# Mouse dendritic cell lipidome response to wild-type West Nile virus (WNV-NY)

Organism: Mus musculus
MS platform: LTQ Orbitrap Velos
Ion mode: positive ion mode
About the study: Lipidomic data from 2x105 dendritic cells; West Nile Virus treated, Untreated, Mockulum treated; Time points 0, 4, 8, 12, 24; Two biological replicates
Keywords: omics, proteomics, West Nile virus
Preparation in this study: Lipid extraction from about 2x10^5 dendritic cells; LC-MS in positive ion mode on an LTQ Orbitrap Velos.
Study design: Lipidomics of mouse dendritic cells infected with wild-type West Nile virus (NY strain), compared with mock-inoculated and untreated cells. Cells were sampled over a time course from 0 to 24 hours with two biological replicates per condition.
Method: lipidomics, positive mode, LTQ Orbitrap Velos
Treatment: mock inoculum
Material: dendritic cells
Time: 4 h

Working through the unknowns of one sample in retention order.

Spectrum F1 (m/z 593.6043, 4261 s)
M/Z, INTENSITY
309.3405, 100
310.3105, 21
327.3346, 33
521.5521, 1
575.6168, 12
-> [M+H]+ of C38H76N2O2; a weak lead is CCCCCCCCCCCCCCCCCC(=O)NCCNC(=O)CCCCCCCCCCCCCCCCC or something close to it. Likely class: Fatty Acyls.
Chance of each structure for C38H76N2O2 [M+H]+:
0.56 CCCCCCCCCCCCCCCCCC(=O)NCCNC(=O)CCCCCCCCCCCCCCCCC
0.08 CC(C)CCCCCCCCCCCCCCC(=O)NCCNC(=O)CCCCCCCCCCCCCCC(C)C
0.36 other

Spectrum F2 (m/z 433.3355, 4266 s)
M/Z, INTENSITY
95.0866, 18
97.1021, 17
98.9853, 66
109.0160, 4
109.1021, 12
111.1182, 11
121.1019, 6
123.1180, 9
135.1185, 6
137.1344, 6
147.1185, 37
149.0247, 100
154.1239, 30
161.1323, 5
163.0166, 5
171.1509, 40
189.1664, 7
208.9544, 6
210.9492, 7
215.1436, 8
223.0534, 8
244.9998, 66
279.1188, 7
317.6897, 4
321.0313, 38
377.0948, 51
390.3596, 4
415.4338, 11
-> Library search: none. No formula scored well. By mass alone: 147.1185 C11H15+, 137.1344 C10H17+, 135.1185 C10H15+, 123.1180 C9H15+, 121.1019 C9H13+, 111.1182 C8H15+, 109.1021 C8H13+, 97.1021 C7H13+, 95.0866 C7H11+.

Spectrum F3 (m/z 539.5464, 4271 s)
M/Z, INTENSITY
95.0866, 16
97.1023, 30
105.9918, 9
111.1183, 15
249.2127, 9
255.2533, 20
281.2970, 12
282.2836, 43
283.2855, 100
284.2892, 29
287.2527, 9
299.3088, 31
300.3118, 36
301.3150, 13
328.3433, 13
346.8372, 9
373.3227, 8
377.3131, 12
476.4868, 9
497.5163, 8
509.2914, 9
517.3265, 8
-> Tentative composition C35H71O3+. A better scan would help confirm this.

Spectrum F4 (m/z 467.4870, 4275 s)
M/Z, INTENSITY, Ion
95.0865, 31, C7H11+
97.0659, 17, C6H9O+
97.1022, 42, C7H13+
101.0608, 18, C5H9O2+
103.0764, 51, C5H11O2+
107.0867, 14, C8H11+
109.1023, 25, C8H13+
111.0815, 17, C7H11O+
111.1181, 20, C8H15+
117.0923, 24, C6H13O2+
121.1024, 25, C9H13+
125.0973, 29, C8H13O+
135.1181, 33, C10H15+
139.1131, 30, C9H15O+
145.1237, 13, C8H17O2+
149.1339, 29, C11H17+
153.1288, 25, C10H17O+
163.1497, 23, C12H19+
167.1445, 20, C11H19O+
173.1554, 14, C10H21O2+
177.1656, 14, C13H21+
187.1711, 14, C11H23O2+
201.1868, 15, C12H25O2+
215.2029, 15, C13H27O2+
229.2185, 18, C14H29O2+
243.2343, 15, C15H31O2+
257.2501, 14, C16H33O2+
467.4870, 100, precursor
-> Likely formula C31H62O2 ([M+H]+, ion C31H63O2+). Likely class: Fatty Acyls.
Chance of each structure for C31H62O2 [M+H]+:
0.12 Methyl triacontanoate, CCCCCCCCCCCCCCCCCCCCCCCCCCCCCC(=O)OC
0.88 other

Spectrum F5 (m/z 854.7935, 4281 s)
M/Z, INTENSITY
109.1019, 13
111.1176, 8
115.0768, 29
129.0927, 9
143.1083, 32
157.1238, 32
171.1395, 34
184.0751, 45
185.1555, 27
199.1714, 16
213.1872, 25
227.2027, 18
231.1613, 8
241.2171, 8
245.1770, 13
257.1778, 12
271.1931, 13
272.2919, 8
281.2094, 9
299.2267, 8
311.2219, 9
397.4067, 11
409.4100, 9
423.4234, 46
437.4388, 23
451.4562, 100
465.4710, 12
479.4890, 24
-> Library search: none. No formula scored well. By mass alone: 111.1176 C8H15+, 109.1019 C8H13+.

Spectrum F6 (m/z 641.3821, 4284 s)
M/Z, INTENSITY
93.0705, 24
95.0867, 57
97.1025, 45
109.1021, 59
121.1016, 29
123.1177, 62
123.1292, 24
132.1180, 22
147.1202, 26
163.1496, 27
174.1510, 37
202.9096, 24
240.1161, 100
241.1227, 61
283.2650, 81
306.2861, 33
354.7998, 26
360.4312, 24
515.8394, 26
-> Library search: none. No formula scored well. By mass alone: 163.1496 C12H19+, 123.1177 C9H15+, 109.1021 C8H13+, 97.1025 C7H13+, 95.0867 C7H11+, 93.0705 C7H9+.

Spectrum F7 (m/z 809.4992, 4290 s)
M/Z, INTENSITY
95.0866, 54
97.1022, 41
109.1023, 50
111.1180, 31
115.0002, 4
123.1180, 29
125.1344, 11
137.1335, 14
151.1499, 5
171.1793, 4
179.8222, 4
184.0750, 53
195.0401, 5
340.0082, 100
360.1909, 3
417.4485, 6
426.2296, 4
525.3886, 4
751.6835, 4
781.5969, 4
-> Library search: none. No formula scored well. By mass alone: 151.1499 C11H19+, 137.1335 C10H17+, 125.1344 C9H17+, 123.1180 C9H15+, 111.1180 C8H15+, 109.1023 C8H13+, 97.1022 C7H13+, 95.0866 C7H11+.

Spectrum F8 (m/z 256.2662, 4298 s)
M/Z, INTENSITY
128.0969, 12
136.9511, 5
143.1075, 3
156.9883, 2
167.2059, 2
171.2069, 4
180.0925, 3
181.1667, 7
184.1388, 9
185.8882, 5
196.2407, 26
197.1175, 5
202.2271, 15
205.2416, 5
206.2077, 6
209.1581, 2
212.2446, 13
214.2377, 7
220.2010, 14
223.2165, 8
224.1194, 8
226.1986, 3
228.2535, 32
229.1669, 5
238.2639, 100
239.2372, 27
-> Tentative composition C16H34NO+. Some main peaks are unassigned, so the spectrum may be mixed.
